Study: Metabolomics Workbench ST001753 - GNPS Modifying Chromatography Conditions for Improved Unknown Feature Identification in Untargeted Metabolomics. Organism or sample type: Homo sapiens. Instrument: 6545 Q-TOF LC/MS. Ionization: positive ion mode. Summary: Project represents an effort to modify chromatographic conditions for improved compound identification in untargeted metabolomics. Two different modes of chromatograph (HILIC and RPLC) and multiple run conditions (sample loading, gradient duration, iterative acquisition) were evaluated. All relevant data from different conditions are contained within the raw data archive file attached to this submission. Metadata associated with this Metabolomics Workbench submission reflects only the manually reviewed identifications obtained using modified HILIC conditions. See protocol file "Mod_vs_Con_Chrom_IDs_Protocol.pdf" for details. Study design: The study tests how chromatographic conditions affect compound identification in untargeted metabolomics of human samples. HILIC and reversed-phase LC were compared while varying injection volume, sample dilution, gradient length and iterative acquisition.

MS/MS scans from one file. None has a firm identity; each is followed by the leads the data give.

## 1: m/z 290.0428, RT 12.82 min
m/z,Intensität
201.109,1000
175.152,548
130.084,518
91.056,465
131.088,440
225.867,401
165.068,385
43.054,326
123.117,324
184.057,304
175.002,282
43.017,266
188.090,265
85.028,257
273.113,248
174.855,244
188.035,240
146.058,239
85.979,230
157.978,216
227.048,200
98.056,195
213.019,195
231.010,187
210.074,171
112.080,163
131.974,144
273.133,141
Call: By mass alone: 85.028 C4H5O2+, 43.054 C3H7+, 43.017 C2H3O+. No confident formula. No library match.

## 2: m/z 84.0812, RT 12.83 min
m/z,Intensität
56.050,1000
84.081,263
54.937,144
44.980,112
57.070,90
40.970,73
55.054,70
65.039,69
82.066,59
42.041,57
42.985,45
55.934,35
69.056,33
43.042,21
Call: Precursor loses C2H4 to 56.050. Tentative formulas, best first: C5H10N+ (50% of fragment height). If right, neutral C5H9N, [M+H]+. Under C5H10N+: fragment formulas: 57.070 C4H9+, 56.050 C3H6N+, 55.054 C4H7+. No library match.

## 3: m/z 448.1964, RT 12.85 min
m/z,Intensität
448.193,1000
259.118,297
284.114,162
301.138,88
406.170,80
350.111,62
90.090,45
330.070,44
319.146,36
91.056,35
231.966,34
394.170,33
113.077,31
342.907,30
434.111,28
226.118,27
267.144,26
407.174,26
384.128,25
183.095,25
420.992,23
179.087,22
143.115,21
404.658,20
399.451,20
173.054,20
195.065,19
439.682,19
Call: By mass alone: 90.090 C4H12NO+. No confident formula. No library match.

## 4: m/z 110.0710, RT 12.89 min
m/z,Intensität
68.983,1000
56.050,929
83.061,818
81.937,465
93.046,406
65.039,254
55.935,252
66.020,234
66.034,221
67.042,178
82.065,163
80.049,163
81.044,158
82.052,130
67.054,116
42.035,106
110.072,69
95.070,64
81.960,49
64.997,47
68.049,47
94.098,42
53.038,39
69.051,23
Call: Ion C5H8N3+, likely [M+H]+ of C5H7N3; structure open.

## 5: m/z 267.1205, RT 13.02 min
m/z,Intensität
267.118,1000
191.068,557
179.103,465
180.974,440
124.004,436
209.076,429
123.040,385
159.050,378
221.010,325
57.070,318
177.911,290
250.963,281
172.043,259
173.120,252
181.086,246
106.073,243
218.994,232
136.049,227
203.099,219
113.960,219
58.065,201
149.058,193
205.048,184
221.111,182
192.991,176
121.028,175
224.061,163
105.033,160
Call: By mass alone: 58.065 C3H8N+, 57.070 C4H9+. No confident formula. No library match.

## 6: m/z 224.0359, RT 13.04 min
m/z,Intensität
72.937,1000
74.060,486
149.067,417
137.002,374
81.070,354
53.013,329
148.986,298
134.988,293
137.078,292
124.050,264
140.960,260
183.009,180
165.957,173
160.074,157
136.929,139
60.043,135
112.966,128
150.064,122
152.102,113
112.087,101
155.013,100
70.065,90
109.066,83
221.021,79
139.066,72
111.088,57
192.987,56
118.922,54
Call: By mass alone: 81.070 C6H9+, 70.065 C4H8N+, 60.043 C2H6NO+. No confident formula. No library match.

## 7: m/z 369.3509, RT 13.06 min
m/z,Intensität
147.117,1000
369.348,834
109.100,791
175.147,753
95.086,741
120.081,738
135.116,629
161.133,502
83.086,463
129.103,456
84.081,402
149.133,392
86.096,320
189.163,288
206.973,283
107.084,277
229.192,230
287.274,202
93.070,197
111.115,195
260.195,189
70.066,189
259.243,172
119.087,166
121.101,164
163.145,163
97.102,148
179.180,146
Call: By mass alone: 161.133 C12H17+, 149.133 C11H17+, 147.117 C11H15+, 135.116 C10H15+, 121.101 C9H13+, 120.081 C8H10N+, 97.102 C7H13+, 95.086 C7H11+, 93.070 C7H9+, 86.096 C5H12N+, 84.081 C5H10N+, 83.086 C6H11+, 70.066 C4H8N+. No confident formula. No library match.

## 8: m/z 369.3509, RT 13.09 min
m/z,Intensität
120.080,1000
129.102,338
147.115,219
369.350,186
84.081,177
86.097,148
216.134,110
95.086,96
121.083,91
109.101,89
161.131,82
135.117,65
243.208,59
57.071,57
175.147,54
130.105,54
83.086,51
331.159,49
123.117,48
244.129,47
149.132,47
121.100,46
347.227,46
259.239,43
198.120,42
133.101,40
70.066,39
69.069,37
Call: By mass alone: 135.117 C10H15+, 109.101 C8H13+, 95.086 C7H11+, 86.097 C5H12N+, 84.081 C5H10N+, 83.086 C6H11+, 57.071 C4H9+. No confident formula. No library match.

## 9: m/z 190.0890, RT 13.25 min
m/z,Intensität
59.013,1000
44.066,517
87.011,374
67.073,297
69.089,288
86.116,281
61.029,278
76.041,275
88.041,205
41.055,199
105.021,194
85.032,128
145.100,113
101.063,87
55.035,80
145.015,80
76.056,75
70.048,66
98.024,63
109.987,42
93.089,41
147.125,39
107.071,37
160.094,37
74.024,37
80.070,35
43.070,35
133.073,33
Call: Ion formula probably C8H16NO2S+. Some main peaks are unassigned, so the spectrum may be mixed.

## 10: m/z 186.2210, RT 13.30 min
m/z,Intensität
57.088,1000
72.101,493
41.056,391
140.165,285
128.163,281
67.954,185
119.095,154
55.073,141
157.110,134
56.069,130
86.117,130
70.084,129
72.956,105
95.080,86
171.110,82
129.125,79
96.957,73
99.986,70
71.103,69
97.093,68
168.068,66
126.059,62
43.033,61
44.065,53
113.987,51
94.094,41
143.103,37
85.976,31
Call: Ion formula probably C12H28N+. Some main peaks are unassigned, so the spectrum may be mixed.

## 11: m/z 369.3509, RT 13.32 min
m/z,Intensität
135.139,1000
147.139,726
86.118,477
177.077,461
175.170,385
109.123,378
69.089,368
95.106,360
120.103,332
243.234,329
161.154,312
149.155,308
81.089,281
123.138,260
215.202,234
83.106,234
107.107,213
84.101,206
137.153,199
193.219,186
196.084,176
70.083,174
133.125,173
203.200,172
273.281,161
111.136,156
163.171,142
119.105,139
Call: By mass alone: 161.154 C9H21O2+, 120.103 C5H14NO2+. No confident formula. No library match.

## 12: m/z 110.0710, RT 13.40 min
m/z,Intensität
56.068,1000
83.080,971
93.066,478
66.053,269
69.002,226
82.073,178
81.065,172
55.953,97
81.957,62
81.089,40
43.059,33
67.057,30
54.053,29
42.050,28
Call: Ion C5H8N3+, likely [M+H]+ of C5H7N3; structure open. Some main peaks are unassigned, so the spectrum may be mixed.

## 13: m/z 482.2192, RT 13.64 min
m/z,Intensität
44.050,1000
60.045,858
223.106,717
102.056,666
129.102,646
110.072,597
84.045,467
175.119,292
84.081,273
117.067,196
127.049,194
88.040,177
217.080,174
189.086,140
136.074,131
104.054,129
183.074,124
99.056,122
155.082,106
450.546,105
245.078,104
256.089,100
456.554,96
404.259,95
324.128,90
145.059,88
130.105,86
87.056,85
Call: By mass alone: 145.059 C5H9N2O3+, 102.056 C4H8NO2+, 99.056 C4H7N2O+, 88.040 C3H6NO2+, 87.056 C3H7N2O+, 84.081 C5H10N+, 84.045 C4H6NO+, 60.045 C2H6NO+, 44.050 C2H6N+. No confident formula. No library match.

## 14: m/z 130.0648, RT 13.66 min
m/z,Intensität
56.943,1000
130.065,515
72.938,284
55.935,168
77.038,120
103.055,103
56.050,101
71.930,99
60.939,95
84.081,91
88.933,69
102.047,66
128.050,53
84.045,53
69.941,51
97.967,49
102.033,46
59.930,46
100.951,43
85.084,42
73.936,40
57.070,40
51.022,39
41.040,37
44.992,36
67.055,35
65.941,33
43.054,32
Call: Precursor loses HCN to 103.055. By mass alone: 128.050 C9H6N+, 103.055 C8H7+, 77.038 C6H5+, 56.050 C3H6N+. No confident formula. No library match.

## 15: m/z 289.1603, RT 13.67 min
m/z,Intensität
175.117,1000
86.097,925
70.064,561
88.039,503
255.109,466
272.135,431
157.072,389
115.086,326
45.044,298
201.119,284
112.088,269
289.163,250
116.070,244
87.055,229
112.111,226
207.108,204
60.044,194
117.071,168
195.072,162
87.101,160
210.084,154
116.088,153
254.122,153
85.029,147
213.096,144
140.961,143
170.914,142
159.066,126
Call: Precursor loses NH3 to 272.135, H2O + NH3 to 254.122. By mass alone: 116.070 C5H10NO2+, 88.039 C3H6NO2+, 87.055 C3H7N2O+, 86.097 C5H12N+, 85.029 C4H5O2+, 70.064 C4H8N+, 60.044 C2H6NO+. Tentative formulas, best first: C10H21N6O4+ (79% of fragment height). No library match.

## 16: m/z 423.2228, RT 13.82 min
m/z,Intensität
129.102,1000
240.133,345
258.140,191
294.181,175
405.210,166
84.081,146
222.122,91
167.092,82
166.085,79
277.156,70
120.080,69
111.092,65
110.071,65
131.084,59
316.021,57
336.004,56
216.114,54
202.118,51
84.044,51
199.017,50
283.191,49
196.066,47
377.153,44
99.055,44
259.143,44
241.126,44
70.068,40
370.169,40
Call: Tentatively Glu-Lys-Phe, NCCCCC(NC(=O)C(N)CCC(=O)O)C(=O)NC(Cc1ccccc1)C(=O)O or a related isomer (C20H30N4O6, [M+H]+). Class: Polypeptides.
Structure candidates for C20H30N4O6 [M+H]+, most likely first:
- Glu-Lys-Phe, NCCCCC(NC(=O)C(N)CCC(=O)O)C(=O)NC(Cc1ccccc1)C(=O)O 0.69
- not listed 0.31
Fragment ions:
- 84.044 C4H6NO+
- 84.081 C5H10N+
- 99.055 C4H7N2O+
- 110.071 C5H8N3+
- 111.092 C6H11N2+
- 120.080 C8H10N+
- 129.102 C6H13N2O+
- 166.085 C9H12NO2+
- 202.118 C8H16N3O3+
- 216.114 C12H14N3O+
- 222.122 C11H16N3O2+
- 240.133 C11H18N3O3+
- 277.156 C15H21N2O3+
- 294.181 C15H24N3O3+
- 405.210 C20H29N4O5+ loss of H2O

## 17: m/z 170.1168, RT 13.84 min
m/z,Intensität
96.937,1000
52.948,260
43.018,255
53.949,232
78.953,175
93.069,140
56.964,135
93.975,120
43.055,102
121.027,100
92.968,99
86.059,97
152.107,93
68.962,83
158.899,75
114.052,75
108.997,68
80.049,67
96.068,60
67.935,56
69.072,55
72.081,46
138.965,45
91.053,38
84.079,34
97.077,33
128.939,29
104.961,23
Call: Ion formula probably C9H16NO2+. Some main peaks are unassigned, so the spectrum may be mixed.

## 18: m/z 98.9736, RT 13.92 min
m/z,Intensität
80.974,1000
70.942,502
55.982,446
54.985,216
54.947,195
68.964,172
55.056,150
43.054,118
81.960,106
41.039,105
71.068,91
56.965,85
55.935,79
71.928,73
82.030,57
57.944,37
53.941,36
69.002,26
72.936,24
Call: Likely inorganic or metal-containing ion.

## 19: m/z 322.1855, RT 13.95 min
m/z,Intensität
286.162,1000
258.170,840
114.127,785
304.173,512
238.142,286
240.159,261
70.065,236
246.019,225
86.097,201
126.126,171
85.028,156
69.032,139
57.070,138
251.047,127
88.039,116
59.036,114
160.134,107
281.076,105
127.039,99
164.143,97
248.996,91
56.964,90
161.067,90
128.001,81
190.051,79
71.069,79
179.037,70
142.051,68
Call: Ion C14H28NO7+, likely [M+H]+ of C14H27NO7; structure open.
Structure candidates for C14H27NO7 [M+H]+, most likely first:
- CCCCCCC(NCC(=O)C(O)C(O)C(O)CO)C(=O)O (in silico) 0.05
- CCCCCCC(NC(C=O)C(O)C(O)C(O)CO)C(=O)O (in silico) 0.05
- not listed 0.90
Fragment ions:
- 57.070 C4H9+
- 69.032 C4H5O+
- 70.065 C4H8N+
- 85.028 C4H5O2+
- 86.097 C5H12N+
- 88.039 C3H6NO2+
- 114.127 C7H16N+
- 126.126 C8H16N+
- 127.039 C6H7O3+
- 142.051 C6H8NO3+
- 164.143 C11H18N+
- 238.142 C13H20NO3+ loss of CH8O4
- 240.159 C13H22NO3+ loss of CH6O4
- 258.170 C13H24NO4+ loss of CH2O2 + H2O
- 304.173 C14H26NO6+ loss of H2O
